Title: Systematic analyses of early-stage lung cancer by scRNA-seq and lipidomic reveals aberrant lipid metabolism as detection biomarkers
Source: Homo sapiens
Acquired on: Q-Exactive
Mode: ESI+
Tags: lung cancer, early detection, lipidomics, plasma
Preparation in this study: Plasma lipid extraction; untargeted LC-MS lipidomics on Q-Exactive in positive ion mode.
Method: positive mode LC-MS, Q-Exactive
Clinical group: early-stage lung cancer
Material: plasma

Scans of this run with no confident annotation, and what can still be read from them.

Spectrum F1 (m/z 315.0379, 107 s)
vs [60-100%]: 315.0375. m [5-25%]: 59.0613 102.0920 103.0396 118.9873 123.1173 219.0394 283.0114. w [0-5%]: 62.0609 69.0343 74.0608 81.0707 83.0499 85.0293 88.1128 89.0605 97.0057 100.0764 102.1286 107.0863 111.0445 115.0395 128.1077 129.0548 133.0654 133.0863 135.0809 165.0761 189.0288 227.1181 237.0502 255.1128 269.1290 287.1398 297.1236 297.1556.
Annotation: Ion formula probably C7H18NaO8P2+. A better scan would help confirm this.

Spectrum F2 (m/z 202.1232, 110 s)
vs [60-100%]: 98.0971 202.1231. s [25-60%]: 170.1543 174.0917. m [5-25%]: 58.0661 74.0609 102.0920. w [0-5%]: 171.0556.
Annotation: Ion formula probably C13H16NO+. A better scan would help confirm this.
Ranked candidates for C13H15NO [M+H]+: 6-ethoxy-2,4-dimethylquinoline, CCOc1ccc2nc(C)cc(C)c2c1, p=0.24; not listed, p=0.76
Fragment ions: 202.1231: precursor; 174.0917: C11H12NO+ loss of C2H4; 102.0920: C5H12NO+ loss of C8H4; 98.0971: C6H12N+ loss of C7H4O; 74.0609: C3H8NO+ loss of C10H8; 58.0661: C3H8N+ loss of C10H8O

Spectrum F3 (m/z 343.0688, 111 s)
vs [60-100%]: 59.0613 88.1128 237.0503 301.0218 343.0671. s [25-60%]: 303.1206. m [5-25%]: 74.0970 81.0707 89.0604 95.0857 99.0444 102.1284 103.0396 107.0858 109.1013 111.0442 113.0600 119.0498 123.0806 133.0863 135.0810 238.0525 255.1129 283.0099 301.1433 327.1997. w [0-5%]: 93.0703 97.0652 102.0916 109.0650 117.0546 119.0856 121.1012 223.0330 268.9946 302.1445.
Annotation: Ranked ion formulas (unconfirmed): C13H16N2O7P+ (81% of fragment height). Precursor loses C3H6 to 301.0218. Small ions: 103.0396 C4H7O3+, 102.1284 C6H16N+, 89.0604 C4H9O2+, 88.1128 C5H14N+, 81.0707 C6H9+, 74.0970 C4H12N+, 59.0613 C2H7N2+.
